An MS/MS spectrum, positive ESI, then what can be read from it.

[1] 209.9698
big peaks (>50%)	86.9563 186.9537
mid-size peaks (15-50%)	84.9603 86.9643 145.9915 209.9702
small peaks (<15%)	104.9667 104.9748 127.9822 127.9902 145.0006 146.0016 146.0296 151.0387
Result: Reads as inorganic or metal-containing ion. It comes off at 794 s.

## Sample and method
Mass spectrometer: Q Exactive
Method: Q Exactive, positive mode, top5 DDA
Material: standard 7-carboxy-L-NGG
Run type: standard
Data set: Pseudonitzschia Cell Extracts 191228
MassIVE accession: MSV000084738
